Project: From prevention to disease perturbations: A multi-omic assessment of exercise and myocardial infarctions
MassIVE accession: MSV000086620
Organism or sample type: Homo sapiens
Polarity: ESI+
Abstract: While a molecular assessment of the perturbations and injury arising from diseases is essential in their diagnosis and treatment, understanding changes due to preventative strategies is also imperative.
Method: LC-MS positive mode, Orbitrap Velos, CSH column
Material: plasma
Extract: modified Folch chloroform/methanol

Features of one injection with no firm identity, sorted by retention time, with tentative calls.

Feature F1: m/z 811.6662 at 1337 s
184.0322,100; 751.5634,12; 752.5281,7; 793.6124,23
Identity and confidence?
Best ion formula, uncertain: C47H92N2O6P+. A better scan would help confirm this.

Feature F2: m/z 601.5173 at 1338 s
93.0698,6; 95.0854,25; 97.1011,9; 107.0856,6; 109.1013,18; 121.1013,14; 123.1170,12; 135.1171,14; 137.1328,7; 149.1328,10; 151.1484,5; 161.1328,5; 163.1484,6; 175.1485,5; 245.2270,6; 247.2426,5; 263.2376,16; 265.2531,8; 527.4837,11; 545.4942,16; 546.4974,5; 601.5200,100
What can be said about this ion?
Likely formula C39H70O5 ([M+H-H2O]+, ion C39H69O4+).
Peak formulas, by exact mass: m/z 93.0698 C7H9+; m/z 95.0854 C7H11+; m/z 97.1011 C7H13+; m/z 107.0856 C8H11+; m/z 109.1013 C8H13+; m/z 121.1013 C9H13+; m/z 123.1170 C9H15+; m/z 135.1171 C10H15+; m/z 137.1328 C10H17+; m/z 149.1328 C11H17+; m/z 151.1484 C11H19+; m/z 161.1328 C12H17+; m/z 163.1484 C12H19+; m/z 175.1485 C13H19+; m/z 245.2270 C18H29+; m/z 247.2426 C18H31+; m/z 263.2376 C18H31O+; m/z 265.2531 C18H33O+; m/z 527.4837 C36H63O2+ loss of C3H6O2; m/z 545.4942 C36H65O3+ loss of C3H4O; m/z 601.5200 precursor

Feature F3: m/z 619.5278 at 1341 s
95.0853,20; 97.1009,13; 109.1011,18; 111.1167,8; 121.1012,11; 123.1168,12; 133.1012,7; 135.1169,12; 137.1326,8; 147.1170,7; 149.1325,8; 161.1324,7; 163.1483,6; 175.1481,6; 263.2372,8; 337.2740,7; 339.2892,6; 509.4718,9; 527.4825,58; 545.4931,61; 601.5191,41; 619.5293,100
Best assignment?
Likely formula C39H70O5 ([M+H]+, ion C39H71O5+).
Peak formulas, by exact mass: m/z 95.0853 C7H11+; m/z 97.1009 C7H13+; m/z 109.1011 C8H13+; m/z 111.1167 C8H15+; m/z 121.1012 C9H13+; m/z 123.1168 C9H15+; m/z 133.1012 C10H13+; m/z 135.1169 C10H15+; m/z 137.1326 C10H17+; m/z 147.1170 C11H15+; m/z 149.1325 C11H17+; m/z 161.1324 C12H17+; m/z 163.1483 C12H19+; m/z 175.1481 C13H19+; m/z 263.2372 C18H31O+; m/z 337.2740 C21H37O3+; m/z 339.2892 C21H39O3+; m/z 509.4718 C36H61O+; m/z 527.4825 C36H63O2+ loss of C3H8O3; m/z 545.4931 C36H65O3+ loss of C3H6O2; m/z 601.5191 C39H69O4+ loss of H2O; m/z 619.5293 precursor

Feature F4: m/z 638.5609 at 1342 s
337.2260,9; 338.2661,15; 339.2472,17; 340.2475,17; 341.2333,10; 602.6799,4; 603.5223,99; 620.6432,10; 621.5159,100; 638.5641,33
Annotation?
Best ion formula, uncertain: C39H74NO5+. The selected precursor is its M+2 isotope peak.

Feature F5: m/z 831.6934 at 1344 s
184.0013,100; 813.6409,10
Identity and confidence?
Likely formula C47H95N2O7P ([M+H]+, ion C47H96N2O7P+). A better scan would help confirm this.
Peak formulas, by exact mass: m/z 184.0013 C3H7NO6P+

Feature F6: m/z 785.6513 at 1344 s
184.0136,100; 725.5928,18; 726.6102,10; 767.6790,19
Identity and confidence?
A weak lead: SM 40:2;O2, C45H89N2O6P, [M+H]+.
Peak formulas, by exact mass: m/z 725.5928 C42H82N2O5P+ loss of C3H8O

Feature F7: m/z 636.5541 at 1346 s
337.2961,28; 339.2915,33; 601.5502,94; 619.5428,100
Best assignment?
Best ion formula, uncertain: C39H74NO5+. A better scan would help confirm this. Some main peaks are unassigned, so the spectrum may be mixed.

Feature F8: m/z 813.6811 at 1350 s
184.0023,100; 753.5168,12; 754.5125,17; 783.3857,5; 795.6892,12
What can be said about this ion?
Composition C47H94N2O6P+; not identified further. A better scan would help confirm this.

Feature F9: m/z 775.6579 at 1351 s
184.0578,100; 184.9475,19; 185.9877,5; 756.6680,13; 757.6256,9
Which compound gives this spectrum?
Best ion formula, uncertain: C44H90N2O6P+. The selected precursor is its M+2 isotope peak.

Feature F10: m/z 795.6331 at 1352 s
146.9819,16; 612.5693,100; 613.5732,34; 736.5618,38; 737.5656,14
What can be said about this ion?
Likely formula C44H89N2O6P ([M+Na]+, ion C44H89N2NaO6P+).
Peak formulas, by exact mass: m/z 146.9819 C2H5NaO4P+; m/z 736.5618 C41H80NNaO6P+ loss of C3H9N

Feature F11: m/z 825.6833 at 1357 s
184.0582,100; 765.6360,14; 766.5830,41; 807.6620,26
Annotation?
Composition C48H94N2O6P+; not identified further. A better scan would help confirm this. Some main peaks are unassigned, so the spectrum may be mixed.

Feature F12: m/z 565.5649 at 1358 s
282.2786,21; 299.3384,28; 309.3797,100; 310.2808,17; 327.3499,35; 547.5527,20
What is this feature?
Composition C36H73N2O2+; not identified further. A better scan would help confirm this. Some main peaks are unassigned, so the spectrum may be mixed.

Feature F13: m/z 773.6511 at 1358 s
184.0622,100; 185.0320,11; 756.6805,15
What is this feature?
Best ion formula, uncertain: C44H90N2O6P+.

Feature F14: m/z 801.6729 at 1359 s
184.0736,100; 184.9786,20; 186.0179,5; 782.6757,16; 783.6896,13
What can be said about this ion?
A weak lead: SM 41:2;O2, C46H91N2O6P, [M+H]+. The selected precursor is its M+2 isotope peak.

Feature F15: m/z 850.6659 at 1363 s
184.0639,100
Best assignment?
Composition C50H93NO7P+; not identified further. A better scan would help confirm this.

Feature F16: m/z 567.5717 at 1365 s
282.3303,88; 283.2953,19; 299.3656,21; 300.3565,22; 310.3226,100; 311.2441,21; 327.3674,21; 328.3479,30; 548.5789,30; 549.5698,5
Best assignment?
Best ion formula, uncertain: C36H73N2O2+. The selected precursor is its M+2 isotope peak.

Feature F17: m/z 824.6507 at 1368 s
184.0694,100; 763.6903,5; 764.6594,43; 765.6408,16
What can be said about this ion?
Best ion formula, uncertain: C48H91NO7P+.

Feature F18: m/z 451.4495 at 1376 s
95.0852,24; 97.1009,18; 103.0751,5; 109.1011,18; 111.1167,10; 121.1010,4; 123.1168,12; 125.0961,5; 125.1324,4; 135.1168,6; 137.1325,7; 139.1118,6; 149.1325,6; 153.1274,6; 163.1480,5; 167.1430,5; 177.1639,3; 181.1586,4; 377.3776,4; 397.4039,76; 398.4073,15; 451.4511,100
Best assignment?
Best ion formula, uncertain: C30H59O2+. Another ion of the same compound would help confirm this.
Peak formulas, by exact mass: m/z 95.0852 C7H11+; m/z 97.1009 C7H13+; m/z 103.0751 C5H11O2+; m/z 109.1011 C8H13+; m/z 111.1167 C8H15+; m/z 121.1010 C9H13+; m/z 123.1168 C9H15+; m/z 125.0961 C8H13O+; m/z 125.1324 C9H17+; m/z 135.1168 C10H15+; m/z 137.1325 C10H17+; m/z 139.1118 C9H15O+; m/z 149.1325 C11H17+; m/z 153.1274 C10H17O+; m/z 163.1480 C12H19+; m/z 167.1430 C11H19O+; m/z 177.1639 C13H21+; m/z 181.1586 C12H21O+; m/z 377.3776 C26H49O+ loss of C4H10O; m/z 397.4039 C26H53O2+ loss of C4H6; m/z 451.4511 precursor

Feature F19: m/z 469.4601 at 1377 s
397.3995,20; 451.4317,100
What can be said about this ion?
Composition C30H61O3+; not identified further. A better scan would help confirm this. Some main peaks are unassigned, so the spectrum may be mixed.

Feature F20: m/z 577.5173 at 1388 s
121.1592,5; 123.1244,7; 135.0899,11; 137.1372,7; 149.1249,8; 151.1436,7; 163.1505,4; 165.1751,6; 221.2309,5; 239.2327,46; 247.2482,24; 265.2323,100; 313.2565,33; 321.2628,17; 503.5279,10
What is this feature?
Best ion formula, uncertain: C37H69O4+. A better scan would help confirm this.

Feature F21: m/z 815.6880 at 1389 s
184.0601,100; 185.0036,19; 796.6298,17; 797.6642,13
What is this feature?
Best ion formula, uncertain: C47H94N2O6P+. The selected precursor is its M+2 isotope peak.

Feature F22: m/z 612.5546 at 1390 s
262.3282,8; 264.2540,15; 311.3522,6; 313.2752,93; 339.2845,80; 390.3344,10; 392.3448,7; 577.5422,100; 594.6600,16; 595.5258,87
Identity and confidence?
Best ion formula, uncertain: C37H74NO5+.
